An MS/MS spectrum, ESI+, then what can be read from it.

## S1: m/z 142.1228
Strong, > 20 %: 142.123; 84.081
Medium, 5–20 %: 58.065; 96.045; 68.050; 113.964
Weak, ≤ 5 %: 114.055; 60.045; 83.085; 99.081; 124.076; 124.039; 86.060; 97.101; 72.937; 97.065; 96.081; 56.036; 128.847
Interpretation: Ion C8H16NO+, likely [M+H]+ of C8H15NO; structure open. Estimated probability 0.74. tR 2.6 min.
Fragment ions: 58.065: C3H8N+; 60.045: C2H6NO+; 68.050: C4H6N+; 83.085: C6H11+; 84.081: C5H10N+; 86.060: C4H8NO+; 96.081: C6H10N+; 97.065: C6H9O+; 97.101: C7H13+; 99.081: C6H11O+; 142.123: precursor

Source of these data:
MS platform: Q Exactive HF
Preparation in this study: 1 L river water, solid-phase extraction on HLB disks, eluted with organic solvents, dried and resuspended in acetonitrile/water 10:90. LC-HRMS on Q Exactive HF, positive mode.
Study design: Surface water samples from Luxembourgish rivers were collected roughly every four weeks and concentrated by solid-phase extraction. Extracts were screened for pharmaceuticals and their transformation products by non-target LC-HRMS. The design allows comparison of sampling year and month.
Setting: river, Luxembourg monitoring
Extract: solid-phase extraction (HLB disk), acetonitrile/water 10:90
Material: river surface water
Method: LC-HRMS Q Exactive HF, positive mode
Study: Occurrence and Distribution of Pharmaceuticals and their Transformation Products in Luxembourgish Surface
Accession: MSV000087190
